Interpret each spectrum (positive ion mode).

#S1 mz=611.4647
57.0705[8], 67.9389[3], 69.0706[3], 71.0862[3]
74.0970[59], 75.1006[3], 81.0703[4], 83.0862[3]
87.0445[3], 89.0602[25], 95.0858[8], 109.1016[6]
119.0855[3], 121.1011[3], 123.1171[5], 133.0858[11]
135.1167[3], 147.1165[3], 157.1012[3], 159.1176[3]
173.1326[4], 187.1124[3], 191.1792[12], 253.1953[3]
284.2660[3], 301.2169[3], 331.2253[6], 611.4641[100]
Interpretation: Low-mass fragments fit 109.1016 C8H13+, 95.0858 C7H11+, 89.0602 C4H9O2+, 81.0703 C6H9+, 74.0970 C4H12N+. No confident formula. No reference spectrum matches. Retention time: 722 s.

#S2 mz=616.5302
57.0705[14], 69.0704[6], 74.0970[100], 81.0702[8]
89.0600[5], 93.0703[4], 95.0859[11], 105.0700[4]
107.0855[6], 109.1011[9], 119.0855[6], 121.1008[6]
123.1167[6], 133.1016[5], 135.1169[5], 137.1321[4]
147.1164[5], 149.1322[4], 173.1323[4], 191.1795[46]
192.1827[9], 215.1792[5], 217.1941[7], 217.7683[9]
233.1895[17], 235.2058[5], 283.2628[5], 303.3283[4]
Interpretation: Tentative formulas, best first: C39H70NO4+ 0.76. Under C39H70NO4+: main product ions: 283.2628 C18H35O2+, 235.2058 C16H27O+, 233.1895 C16H25O+, 215.1792 C16H23+, 191.1795 C14H23+, 149.1322 C11H17+, 119.0855 C9H11+, 109.1011 C8H13+, 107.0855 C8H11+, 95.0859 C7H11+, 81.0702 C6H9+, 69.0704 C5H9+, 57.0705 C4H9+. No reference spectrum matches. Retention time: 725 s.

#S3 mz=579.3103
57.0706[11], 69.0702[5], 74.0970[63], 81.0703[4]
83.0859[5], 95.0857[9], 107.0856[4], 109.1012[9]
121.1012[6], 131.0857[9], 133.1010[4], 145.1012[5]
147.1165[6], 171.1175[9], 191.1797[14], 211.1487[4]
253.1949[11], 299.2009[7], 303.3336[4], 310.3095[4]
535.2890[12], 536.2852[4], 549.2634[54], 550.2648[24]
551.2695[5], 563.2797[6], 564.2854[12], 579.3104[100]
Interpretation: Low-mass fragments fit 171.1175 C13H15+, 109.1012 C8H13+, 107.0856 C8H11+, 95.0857 C7H11+, 83.0859 C6H11+, 81.0703 C6H9+, 74.0970 C4H12N+, 69.0702 C5H9+. No confident formula. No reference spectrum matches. Retention time: 730 s.

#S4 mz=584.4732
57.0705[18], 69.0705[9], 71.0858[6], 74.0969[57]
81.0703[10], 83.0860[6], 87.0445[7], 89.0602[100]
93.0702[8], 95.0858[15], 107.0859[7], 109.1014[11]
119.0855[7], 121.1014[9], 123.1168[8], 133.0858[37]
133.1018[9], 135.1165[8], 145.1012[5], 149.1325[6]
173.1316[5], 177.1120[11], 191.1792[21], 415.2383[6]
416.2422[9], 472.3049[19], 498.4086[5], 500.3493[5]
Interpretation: Best ion formula, uncertain: C30H66NO9+. This scan alone may not settle the call. Retention time: 731 s.
Peak formulas, by exact mass: 57.0705: C4H9+; 69.0705: C5H9+; 71.0858: C5H11+; 81.0703: C6H9+; 83.0860: C6H11+; 87.0445: C4H7O2+; 89.0602: C4H9O2+; 93.0702: C7H9+; 95.0858: C7H11+; 107.0859: C8H11+; 109.1014: C8H13+; 119.0855: C9H11+; 149.1325: C11H17+; 177.1120: C8H17O4+; 191.1792: C14H23+

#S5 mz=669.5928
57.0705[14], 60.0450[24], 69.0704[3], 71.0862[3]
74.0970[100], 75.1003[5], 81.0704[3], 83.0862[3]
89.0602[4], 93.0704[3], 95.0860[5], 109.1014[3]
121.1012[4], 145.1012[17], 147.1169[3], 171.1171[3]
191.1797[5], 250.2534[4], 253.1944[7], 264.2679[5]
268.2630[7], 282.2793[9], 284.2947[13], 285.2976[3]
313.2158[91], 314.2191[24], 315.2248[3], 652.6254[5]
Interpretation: Tentative formulas, best first: C43H77N2O3+ 0.75. Top candidate: [M+H]+ of C43H76N2O3. Under C43H77N2O3+: assigned ions: 313.2158 C21H29O2+, 284.2947 C18H38NO+, 282.2793 C18H36NO+, 268.2630 C17H34NO+, 191.1797 C14H23+, 95.0860 C7H11+, 74.0970 C4H12N+, 60.0450 C2H6NO+, 57.0705 C4H9+. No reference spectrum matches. Retention time: 732 s.

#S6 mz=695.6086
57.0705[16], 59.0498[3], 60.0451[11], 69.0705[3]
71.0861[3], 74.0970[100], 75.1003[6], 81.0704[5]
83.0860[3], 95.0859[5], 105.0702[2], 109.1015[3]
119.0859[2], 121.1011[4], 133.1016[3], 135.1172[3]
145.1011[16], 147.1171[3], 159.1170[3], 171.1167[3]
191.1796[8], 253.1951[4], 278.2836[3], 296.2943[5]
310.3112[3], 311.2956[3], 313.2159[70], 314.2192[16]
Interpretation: Tentative formulas, best first: C45H79N2O3+ 0.75. Top candidate: [M+H]+ of C45H78N2O3. Under C45H79N2O3+: fragment formulas: 313.2159 C21H29O2+, 296.2943 C19H38NO+, 253.1951 C19H25+, 191.1796 C14H23+, 95.0859 C7H11+, 81.0704 C6H9+, 74.0970 C4H12N+, 60.0451 C2H6NO+, 57.0705 C4H9+. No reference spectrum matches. Retention time: 732 s.

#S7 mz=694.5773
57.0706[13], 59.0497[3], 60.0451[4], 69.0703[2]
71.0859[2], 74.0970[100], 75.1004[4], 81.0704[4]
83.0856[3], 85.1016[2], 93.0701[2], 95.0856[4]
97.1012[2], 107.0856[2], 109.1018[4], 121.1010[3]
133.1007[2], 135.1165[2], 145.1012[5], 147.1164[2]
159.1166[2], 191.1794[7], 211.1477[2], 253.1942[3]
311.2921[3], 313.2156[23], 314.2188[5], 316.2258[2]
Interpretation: Low-mass fragments fit 74.0970 C4H12N+. No confident formula. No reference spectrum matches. Retention time: 734 s.

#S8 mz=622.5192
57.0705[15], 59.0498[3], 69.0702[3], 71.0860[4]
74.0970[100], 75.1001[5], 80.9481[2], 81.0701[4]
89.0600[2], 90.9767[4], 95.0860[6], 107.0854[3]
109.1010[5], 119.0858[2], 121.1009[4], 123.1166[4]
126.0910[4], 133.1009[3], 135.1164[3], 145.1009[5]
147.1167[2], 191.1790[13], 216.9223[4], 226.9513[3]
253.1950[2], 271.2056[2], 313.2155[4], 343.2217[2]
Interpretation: Low-mass fragments fit 95.0860 C7H11+, 74.0970 C4H12N+. No confident formula. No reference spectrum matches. Retention time: 734 s.

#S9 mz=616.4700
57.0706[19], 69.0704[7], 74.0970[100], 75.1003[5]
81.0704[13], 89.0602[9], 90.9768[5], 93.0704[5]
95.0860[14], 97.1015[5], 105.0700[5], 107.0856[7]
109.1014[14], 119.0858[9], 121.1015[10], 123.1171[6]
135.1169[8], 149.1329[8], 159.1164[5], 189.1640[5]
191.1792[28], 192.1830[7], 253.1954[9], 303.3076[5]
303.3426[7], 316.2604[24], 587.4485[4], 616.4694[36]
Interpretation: Tentative formulas, best first: C34H67NO6P+ 0.83. Top candidate: [M+H]+ of C34H66NO6P. Under C34H67NO6P+: main product ions: 253.1954 C19H25+, 191.1792 C14H23+, 189.1640 C14H21+, 149.1329 C11H17+, 119.0858 C9H11+, 109.1014 C8H13+, 107.0856 C8H11+, 105.0700 C8H9+, 97.1015 C7H13+, 95.0860 C7H11+, 93.0704 C7H9+, 81.0704 C6H9+, 74.0970 C4H12N+, 69.0704 C5H9+, 57.0706 C4H9+. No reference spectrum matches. Retention time: 734 s.

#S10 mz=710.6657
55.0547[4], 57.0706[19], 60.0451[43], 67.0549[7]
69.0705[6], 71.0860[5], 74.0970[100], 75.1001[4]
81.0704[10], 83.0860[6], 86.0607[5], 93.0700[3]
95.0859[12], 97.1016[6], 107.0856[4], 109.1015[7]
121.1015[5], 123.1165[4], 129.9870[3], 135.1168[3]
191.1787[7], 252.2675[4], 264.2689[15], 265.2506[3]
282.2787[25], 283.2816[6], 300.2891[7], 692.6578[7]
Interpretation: Best ion formula, uncertain: C44H88NO5+. Retention time: 734 s.
Peak formulas, by exact mass: 55.0547: C4H7+; 57.0706: C4H9+; 67.0549: C5H7+; 69.0705: C5H9+; 71.0860: C5H11+; 81.0704: C6H9+; 83.0860: C6H11+; 95.0859: C7H11+; 97.1016: C7H13+; 107.0856: C8H11+; 109.1015: C8H13+; 264.2689: C18H34N+; 282.2787: C18H36NO+; 692.6578: C44H86NO4+

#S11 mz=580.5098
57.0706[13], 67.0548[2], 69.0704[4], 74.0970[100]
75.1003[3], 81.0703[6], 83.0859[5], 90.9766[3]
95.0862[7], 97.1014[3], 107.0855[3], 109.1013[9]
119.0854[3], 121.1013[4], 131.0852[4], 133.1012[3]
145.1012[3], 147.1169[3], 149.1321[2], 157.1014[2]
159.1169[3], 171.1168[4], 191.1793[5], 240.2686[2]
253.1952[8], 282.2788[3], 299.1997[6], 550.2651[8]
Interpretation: Low-mass fragments fit 109.1013 C8H13+, 81.0703 C6H9+, 74.0970 C4H12N+. Tentative formulas, best first: C39H66NO2+ 0.26. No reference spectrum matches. Retention time: 738 s.

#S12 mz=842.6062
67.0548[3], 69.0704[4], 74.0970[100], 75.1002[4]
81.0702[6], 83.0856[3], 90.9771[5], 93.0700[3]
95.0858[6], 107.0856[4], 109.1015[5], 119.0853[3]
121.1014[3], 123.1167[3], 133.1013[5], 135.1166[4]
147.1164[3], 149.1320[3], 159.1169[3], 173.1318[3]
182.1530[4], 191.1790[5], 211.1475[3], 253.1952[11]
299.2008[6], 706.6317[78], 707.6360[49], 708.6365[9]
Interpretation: Low-mass fragments fit 109.1015 C8H13+, 95.0858 C7H11+, 81.0702 C6H9+, 74.0970 C4H12N+. No confident formula. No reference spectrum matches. Retention time: 742 s.

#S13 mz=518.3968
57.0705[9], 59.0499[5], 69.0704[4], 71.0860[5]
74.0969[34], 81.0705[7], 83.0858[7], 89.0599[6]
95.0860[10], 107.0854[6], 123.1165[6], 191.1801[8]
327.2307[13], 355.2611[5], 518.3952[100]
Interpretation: Low-mass fragments fit 107.0854 C8H11+, 95.0860 C7H11+, 89.0599 C4H9O2+, 83.0858 C6H11+, 81.0705 C6H9+, 74.0969 C4H12N+, 71.0860 C5H11+, 69.0704 C5H9+. Tentative formulas, best first: C28H57NO5P+ 0.44. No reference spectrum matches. Retention time: 746 s.

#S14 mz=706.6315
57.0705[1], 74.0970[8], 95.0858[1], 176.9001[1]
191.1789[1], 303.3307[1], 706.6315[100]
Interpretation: Probably Cer 42:0;O4, C42H85NO5, as [M+Na]+. This ion alone may not settle the call. Retention time: 748 s.
Peak formulas, by exact mass: 57.0705: C4H9+; 74.0970: C4H12N+; 95.0858: C7H11+; 191.1789: C14H23+; 706.6315: C42H85NNaO5+ precursor

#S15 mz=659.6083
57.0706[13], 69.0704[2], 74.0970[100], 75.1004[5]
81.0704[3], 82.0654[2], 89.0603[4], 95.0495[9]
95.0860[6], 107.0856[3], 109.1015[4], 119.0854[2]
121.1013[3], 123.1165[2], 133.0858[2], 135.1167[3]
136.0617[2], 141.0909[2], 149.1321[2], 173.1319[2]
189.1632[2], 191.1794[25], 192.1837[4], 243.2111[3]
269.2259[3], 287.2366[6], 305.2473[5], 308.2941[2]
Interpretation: Tentative formulas, best first: C42H79N2O3+ 0.63. Top candidate: [M+H]+ of C42H78N2O3. Under C42H79N2O3+: assigned ions: 305.2473 C20H33O2+, 287.2366 C20H31O+, 191.1794 C14H23+, 95.0860 C7H11+, 95.0495 C6H7O+, 74.0970 C4H12N+, 57.0706 C4H9+. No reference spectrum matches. Retention time: 748 s.

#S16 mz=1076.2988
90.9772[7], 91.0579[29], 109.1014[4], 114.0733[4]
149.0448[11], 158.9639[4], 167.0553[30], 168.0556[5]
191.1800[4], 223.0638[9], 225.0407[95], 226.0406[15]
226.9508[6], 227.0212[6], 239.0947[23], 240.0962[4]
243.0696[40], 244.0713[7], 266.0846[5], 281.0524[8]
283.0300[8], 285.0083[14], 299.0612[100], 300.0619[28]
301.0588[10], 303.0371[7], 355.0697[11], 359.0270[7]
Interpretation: Likely siloxane background ion. Retention time: 760 s.

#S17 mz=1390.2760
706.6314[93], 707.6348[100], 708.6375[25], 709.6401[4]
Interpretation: The ion is C84H170N2NaO10+. This ion alone may not settle the call. Much of the strong signal is not assigned to this ion. Retention time: 761 s.

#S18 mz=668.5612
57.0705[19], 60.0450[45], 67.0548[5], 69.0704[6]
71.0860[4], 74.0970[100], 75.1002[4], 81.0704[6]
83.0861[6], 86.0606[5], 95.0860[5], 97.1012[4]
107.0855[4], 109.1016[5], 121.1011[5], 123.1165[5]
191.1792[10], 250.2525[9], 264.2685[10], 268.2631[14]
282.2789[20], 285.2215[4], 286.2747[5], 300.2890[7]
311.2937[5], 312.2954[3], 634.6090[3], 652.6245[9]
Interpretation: Low-mass fragments fit 95.0860 C7H11+, 86.0606 C4H8NO+, 83.0861 C6H11+, 81.0704 C6H9+, 74.0970 C4H12N+, 69.0704 C5H9+. No confident formula. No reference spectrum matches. Retention time: 765 s.

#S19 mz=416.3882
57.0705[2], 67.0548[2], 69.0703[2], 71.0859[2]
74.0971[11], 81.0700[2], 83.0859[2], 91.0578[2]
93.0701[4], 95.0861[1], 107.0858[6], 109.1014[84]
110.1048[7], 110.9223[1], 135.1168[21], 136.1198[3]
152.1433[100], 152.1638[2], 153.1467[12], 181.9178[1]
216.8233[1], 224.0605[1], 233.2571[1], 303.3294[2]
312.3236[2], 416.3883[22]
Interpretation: Best ion formula, uncertain: C28H50NO+. Retention time: 766 s.
Peak formulas, by exact mass: 74.0971: C4H12N+; 107.0858: C8H11+; 109.1014: C8H13+; 152.1433: C10H18N+; 416.3883: C28H50NO+ precursor

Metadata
Source given for the study: environmental samples
Mass spectrometer: Q Exactive HF
Preparation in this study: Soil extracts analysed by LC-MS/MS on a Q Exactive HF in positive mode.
Sample: method: positive mode LC-MS/MS, Q Exactive HF; material: forest soil; setting: forest
Project: Tuebingen Forest Soil Meta-Metabolome
